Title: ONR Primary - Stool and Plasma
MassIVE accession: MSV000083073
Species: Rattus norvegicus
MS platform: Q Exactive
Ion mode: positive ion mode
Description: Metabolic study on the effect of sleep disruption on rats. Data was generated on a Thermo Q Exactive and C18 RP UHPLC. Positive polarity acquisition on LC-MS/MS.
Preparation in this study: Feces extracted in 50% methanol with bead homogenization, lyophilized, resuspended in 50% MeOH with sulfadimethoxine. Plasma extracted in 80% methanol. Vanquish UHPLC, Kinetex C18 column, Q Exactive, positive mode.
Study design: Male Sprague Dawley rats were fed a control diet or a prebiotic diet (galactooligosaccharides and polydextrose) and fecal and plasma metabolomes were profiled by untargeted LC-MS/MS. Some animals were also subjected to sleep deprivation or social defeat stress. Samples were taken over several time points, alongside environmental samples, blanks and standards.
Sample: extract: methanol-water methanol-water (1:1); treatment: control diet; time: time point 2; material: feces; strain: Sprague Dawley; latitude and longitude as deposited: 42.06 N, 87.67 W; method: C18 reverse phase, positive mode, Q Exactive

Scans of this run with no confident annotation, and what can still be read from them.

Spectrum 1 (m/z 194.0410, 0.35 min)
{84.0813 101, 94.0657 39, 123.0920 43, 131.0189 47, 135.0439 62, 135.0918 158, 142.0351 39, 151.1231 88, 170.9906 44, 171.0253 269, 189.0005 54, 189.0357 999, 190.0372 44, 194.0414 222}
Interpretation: No confident formula. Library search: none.

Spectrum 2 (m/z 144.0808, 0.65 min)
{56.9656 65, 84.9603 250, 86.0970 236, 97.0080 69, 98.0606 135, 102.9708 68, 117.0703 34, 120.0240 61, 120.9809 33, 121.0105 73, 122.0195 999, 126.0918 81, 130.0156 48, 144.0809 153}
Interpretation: Composition C10H10N+; not identified further. May be an in-source fragment. Much of the strong signal is not assigned to this ion.

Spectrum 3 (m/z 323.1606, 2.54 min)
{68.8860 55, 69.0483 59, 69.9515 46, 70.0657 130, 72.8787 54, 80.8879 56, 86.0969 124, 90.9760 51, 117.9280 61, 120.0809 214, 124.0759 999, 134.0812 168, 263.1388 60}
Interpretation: Neutral losses: C8H13NO5 to 120.0809. Formula candidates: C16H23N2O5+ 0.55. Top candidate: [M+H]+ of C16H22N2O5. Under C16H23N2O5+: fragments: 263.1388 C14H19N2O3+, 134.0812 C5H12NO3+, 124.0759 C7H10NO+, 120.0809 C8H10N+, 86.0969 C5H12N+, 70.0657 C4H8N+. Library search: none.

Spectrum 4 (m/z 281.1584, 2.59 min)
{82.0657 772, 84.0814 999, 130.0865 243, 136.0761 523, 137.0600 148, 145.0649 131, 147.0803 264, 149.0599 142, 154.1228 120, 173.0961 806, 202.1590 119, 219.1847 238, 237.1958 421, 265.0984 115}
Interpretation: By mass alone: 154.1228 C9H16NO+, 147.0803 C10H11O+, 137.0600 C8H9O2+, 130.0865 C6H12NO2+, 84.0814 C5H10N+, 82.0657 C5H8N+. No confident formula. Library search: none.

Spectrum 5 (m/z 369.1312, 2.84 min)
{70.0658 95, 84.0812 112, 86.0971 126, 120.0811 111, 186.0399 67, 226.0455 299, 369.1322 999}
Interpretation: By mass alone: 120.0811 C8H10N+, 86.0971 C5H12N+, 84.0812 C5H10N+, 70.0658 C4H8N+. No confident formula. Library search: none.

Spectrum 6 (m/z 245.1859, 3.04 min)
{69.0707 59 C5H9+, 86.0970 999 C5H12N+, 93.0706 26, 127.1536 26, 143.0858 37, 171.1170 28, 172.0889 137, 185.0963 60, 185.1317 39, 199.1486 63, 217.1210 42, 227.1430 36, 227.1799 30, 245.1870 76 C12H25N2O3+ precursor}
Interpretation: Tentatively H-Leu-Ile-OH, CCC(C)C(NC(=O)C(N)CC(C)C)C(=O)O or a related isomer (C12H24N2O3, [M+H]+). Likely class: Carboxylic acids and derivatives. This scan alone may not settle the call. Estimated probability 0.54.

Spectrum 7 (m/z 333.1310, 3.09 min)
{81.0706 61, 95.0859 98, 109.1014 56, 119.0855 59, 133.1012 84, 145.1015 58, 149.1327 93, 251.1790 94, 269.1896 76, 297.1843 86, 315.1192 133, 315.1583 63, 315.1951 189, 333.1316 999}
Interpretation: By mass alone: 149.1327 C11H17+, 145.1015 C11H13+, 133.1012 C10H13+, 119.0855 C9H11+, 109.1014 C8H13+, 95.0859 C7H11+. No confident formula. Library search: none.

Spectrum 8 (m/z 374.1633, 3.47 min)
{121.0653 207 C8H9O+, 135.0794 72, 148.0516 110 C9H8O2+•, 207.0291 160, 208.0326 79, 209.0440 84 C10H9O5+, 213.1283 120 C15H17O+, 241.1223 428 C16H17O2+, 259.1333 560 C16H19O3+, 277.1416 85, 321.1155 363 C17H21O4S+ loss of 2 H2O + NH3, 339.1252 999, 357.1363 242 C17H25O6S+ loss of NH3, 374.1622 157 C17H28NO6S+ precursor}
Interpretation: C17H28NO6S+; most likely C17H24O6S as [M+NH4]+. No structure assigned. Estimated probability 0.94.
